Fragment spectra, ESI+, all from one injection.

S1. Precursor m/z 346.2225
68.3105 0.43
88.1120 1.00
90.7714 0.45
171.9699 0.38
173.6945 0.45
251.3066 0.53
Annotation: Tentative composition C17H32NO6+. A better scan would help confirm this. Much of the strong signal is not assigned to this ion. Retention time: 18.1 min. CE 30.

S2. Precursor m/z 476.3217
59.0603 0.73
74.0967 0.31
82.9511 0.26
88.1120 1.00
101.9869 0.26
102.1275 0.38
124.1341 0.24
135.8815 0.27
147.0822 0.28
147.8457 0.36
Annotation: Low-mass fragments fit 102.1275 C6H16N+, 88.1120 C5H14N+, 74.0967 C4H12N+, 59.0603 C2H7N2+. The spectrum may be mixed. Retention time: 18.1 min. CE 30.

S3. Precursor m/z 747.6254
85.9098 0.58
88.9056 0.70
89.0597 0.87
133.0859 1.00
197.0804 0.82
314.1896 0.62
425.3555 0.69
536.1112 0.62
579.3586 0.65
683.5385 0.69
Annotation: Tentative composition C45H83N2O6+. Another ion of the same compound would help confirm this. Retention time: 18.1 min. CE 30.

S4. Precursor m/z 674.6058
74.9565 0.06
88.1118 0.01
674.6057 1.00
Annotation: Ion formula C41H81NNaO4+; adduct and structure open. Another ion of the same compound would help confirm this. Retention time: 18.1 min. CE 30.

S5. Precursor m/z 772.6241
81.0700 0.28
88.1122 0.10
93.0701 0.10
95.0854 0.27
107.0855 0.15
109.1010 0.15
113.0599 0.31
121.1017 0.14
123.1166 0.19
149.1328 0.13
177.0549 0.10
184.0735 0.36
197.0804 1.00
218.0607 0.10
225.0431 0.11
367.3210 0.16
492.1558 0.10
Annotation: Tentative composition C44H87NO7P+. A better scan would help confirm this. Retention time: 18.1 min. CE 30.
Fragment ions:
  367.3210 = C23H43O3+
  197.0804 = C10H13O4+
  184.0735 = C5H15NO4P+
  177.0549 = C10H9O3+
  149.1328 = C11H17+
  123.1166 = C9H15+
  121.1017 = C9H13+
  113.0599 = C6H9O2+
  109.1010 = C8H13+
  107.0855 = C8H11+
  95.0854 = C7H11+
  93.0701 = C7H9+
  88.1122 = C5H14N+
  81.0700 = C6H9+

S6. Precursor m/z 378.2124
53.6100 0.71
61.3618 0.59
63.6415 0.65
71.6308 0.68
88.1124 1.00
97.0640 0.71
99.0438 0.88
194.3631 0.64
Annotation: Tentative composition C17H32NO8+. Much of the strong signal is not assigned to this ion. Retention time: 18.1 min. CE 30.

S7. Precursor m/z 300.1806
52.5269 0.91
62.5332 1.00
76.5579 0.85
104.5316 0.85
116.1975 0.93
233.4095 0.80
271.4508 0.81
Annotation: Ion formula C15H26NO5+; adduct and structure open. A better scan would help confirm this. Much of the strong signal is not assigned to this ion. Retention time: 18.1 min. CE 30.

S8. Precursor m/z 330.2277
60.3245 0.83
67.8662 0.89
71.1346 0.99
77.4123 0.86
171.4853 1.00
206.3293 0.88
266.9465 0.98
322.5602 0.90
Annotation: Tentative composition C17H32NO5+. A better scan would help confirm this. Much of the strong signal is not assigned to this ion. The spectrum may be mixed. Retention time: 18.1 min. CE 30.

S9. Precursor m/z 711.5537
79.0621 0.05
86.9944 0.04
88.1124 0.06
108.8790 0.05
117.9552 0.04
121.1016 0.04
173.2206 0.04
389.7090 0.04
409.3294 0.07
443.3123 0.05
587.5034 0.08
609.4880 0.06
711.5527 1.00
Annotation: Tentative composition C43H76NaO6+. Another ion of the same compound would help confirm this. Retention time: 18.1 min. CE 30.

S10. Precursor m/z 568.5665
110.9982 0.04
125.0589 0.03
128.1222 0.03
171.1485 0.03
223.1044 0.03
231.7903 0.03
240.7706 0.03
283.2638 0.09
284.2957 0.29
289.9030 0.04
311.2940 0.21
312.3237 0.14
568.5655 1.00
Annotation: Tentative composition C36H74NO3+. A better scan would help confirm this. Retention time: 18.2 min. CE 30.

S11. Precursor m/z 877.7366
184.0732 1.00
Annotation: Probably PC 41:0, C49H98NO8P, as [M+NH4]+. Retention time: 18.1 min. CE 30.
Fragment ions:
  184.0732 = C5H15NO4P+

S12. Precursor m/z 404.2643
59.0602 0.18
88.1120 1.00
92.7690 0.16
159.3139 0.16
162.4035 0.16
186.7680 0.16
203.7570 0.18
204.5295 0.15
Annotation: Tentative composition C20H38NO7+. A better scan would help confirm this. Much of the strong signal is not assigned to this ion. Retention time: 18.1 min. CE 30.

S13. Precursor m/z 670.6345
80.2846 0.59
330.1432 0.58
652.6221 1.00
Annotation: Ion formula C41H84NO5+; adduct and structure open. A better scan would help confirm this. Retention time: 18.1 min. CE 30.

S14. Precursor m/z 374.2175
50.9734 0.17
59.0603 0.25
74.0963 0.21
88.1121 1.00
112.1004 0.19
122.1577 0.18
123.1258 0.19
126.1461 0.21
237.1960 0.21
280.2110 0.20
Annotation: Tentative composition C18H32NO7+. A better scan would help confirm this. The spectrum may be mixed. Retention time: 18.1 min. CE 30.

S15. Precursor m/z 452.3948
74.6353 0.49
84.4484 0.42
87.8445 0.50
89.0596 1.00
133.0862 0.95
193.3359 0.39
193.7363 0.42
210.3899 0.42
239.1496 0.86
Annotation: [M+NH4]+ of C24H50O6; probably CCCCCCCCCCCCCCOCCOCCOCCOCCOCCO or a near isomer. The spectrum may be mixed. Retention time: 18.1 min. CE 30.

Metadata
Instrument: Thermo Orbitrap ID-X Tribrid
Method: positive mode lipidomics, C18
Run type: pooled QC
Run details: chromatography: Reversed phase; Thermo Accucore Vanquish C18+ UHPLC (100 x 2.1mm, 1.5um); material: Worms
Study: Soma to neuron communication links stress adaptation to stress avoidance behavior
